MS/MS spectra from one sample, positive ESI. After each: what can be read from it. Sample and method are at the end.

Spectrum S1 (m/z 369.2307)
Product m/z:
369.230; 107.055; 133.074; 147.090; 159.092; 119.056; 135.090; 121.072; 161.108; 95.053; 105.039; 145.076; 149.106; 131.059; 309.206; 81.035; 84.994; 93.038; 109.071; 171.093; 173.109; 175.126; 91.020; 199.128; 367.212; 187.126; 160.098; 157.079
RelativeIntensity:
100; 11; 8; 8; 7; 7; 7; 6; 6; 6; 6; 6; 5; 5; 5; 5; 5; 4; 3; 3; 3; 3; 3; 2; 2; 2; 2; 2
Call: Fragments with one fitting formula: 161.108 C10H13N2+, 145.076 C9H9N2+. RT = 396 s

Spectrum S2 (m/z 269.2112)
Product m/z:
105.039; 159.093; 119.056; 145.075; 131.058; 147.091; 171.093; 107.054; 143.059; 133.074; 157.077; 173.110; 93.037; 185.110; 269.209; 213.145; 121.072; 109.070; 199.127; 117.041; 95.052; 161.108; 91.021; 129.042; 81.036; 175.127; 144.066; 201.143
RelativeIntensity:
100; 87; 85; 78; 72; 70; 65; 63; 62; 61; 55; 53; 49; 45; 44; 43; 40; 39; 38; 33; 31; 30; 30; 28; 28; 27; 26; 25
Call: Unassigned. RT = 396 s

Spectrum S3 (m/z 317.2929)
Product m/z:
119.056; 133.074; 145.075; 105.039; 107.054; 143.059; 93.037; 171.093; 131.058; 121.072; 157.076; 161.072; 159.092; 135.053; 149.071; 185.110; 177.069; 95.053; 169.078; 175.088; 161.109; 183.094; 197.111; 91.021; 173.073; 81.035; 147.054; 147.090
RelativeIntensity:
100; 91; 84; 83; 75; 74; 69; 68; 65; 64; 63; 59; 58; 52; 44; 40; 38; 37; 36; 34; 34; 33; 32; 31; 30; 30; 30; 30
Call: Unassigned. RT = 396 s

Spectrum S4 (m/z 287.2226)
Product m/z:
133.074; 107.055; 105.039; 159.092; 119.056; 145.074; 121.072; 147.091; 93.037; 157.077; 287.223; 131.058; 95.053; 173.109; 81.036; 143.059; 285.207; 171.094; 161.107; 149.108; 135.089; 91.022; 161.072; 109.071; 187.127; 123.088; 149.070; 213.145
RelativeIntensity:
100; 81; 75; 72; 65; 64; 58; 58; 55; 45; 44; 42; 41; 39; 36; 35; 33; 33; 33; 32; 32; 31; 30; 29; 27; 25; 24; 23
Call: Fragments with one fitting formula: 161.107 C10H13N2+. RT = 401 s

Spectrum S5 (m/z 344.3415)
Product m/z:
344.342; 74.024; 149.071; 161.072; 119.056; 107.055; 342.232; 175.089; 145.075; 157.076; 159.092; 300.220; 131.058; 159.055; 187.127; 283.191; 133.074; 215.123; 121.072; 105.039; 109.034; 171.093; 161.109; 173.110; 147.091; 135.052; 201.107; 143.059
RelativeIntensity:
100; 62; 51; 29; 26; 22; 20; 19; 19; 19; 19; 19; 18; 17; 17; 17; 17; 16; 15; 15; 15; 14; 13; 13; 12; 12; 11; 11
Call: Fragments with one fitting formula: 74.024 C2H4NO2+. RT = 404 s

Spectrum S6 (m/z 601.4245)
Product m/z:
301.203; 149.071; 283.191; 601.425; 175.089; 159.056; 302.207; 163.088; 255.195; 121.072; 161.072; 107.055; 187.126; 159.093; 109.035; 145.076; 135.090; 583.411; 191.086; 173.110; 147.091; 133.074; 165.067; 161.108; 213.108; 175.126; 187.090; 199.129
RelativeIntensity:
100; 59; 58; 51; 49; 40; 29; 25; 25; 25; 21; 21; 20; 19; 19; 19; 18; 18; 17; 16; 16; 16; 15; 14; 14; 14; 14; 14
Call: Fragments with one fitting formula: 145.076 C9H9N2+. RT = 408 s

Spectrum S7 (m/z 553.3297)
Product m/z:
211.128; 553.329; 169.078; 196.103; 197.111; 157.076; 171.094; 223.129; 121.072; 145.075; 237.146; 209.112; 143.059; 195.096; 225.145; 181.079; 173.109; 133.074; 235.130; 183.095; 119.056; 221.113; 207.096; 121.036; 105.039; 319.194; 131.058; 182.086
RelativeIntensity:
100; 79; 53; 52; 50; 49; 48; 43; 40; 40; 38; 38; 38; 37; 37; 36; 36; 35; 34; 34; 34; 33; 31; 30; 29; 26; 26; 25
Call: Not annotated. RT = 410 s

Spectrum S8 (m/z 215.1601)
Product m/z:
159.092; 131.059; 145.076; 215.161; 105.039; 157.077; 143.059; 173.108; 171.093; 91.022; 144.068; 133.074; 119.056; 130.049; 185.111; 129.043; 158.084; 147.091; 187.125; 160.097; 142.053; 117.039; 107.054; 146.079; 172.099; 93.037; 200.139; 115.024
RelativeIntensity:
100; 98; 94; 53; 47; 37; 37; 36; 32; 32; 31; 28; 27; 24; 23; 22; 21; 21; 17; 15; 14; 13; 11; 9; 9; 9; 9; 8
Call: Unknown. RT = 413 s

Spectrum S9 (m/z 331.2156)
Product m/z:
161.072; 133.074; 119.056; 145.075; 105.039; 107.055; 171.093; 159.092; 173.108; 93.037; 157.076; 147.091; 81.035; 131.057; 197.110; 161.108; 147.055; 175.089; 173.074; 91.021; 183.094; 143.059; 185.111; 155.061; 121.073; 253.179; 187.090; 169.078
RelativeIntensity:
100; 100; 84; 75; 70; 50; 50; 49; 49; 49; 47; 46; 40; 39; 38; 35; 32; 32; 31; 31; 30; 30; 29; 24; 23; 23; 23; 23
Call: Fragments with one fitting formula: 161.108 C10H13N2+. RT = 419 s

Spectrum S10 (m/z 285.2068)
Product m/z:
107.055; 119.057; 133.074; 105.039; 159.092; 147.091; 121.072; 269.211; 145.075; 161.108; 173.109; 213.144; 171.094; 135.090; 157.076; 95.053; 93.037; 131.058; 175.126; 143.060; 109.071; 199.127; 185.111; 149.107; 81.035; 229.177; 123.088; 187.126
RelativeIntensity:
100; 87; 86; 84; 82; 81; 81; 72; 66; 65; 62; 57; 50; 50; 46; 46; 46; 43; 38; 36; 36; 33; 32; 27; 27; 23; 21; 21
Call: Fragments with one fitting formula: 149.107 C9H13N2+. RT = 424 s

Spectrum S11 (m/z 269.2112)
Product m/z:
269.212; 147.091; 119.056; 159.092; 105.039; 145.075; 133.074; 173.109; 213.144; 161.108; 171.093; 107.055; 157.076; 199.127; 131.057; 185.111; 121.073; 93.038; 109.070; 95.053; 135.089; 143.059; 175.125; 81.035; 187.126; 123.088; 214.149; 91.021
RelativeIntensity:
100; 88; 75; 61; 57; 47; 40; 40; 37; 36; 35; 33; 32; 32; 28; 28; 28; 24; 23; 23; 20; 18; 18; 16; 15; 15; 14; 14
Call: Unknown. RT = 425 s

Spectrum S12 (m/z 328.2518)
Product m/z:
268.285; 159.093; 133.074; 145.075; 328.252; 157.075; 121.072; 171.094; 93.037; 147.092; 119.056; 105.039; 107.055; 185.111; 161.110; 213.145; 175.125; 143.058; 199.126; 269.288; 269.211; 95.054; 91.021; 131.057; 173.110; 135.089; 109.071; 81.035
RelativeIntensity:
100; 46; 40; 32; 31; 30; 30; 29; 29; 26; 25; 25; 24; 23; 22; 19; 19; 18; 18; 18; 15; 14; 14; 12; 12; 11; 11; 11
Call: Not annotated. RT = 427 s

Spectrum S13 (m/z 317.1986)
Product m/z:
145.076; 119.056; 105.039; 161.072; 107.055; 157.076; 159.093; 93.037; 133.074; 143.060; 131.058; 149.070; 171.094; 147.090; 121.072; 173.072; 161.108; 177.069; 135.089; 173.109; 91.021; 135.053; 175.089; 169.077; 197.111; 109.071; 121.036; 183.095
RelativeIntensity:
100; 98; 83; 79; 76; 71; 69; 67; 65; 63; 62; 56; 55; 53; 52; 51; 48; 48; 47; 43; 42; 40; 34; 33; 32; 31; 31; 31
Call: Fragments with one fitting formula: 161.108 C10H13N2+, 145.076 C9H9N2+. RT = 428 s

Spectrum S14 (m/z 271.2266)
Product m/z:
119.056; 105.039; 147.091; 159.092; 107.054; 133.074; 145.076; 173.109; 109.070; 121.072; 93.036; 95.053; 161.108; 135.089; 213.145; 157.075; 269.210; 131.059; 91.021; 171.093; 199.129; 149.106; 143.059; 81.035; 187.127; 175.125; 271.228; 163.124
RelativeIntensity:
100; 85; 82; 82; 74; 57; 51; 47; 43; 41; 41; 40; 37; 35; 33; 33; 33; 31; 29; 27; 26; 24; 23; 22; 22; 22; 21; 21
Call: Unassigned. RT = 431 s

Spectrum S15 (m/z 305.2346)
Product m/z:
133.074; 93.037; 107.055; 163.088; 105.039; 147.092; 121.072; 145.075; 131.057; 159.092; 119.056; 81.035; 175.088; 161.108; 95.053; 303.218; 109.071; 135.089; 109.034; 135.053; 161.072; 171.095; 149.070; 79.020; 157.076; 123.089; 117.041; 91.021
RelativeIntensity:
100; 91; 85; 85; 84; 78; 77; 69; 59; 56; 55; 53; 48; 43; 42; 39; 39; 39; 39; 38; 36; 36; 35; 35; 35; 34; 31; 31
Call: No confident match or formula. RT = 434 s

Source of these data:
Species: Sarcophyton glaucum
Mass spectrometer: maXis
Latitude and longitude as deposited: 7.27 N, 134.53 E
Method: C18 reverse phase, ESI positive, maXis
Strain: S. glaucum clade D
Setting: Short Drop-Off
Material: soft coral crude extract
Extract: dichloromethane-methanol (1:1)
Dataset: Sarcophyton coral samples from Palau
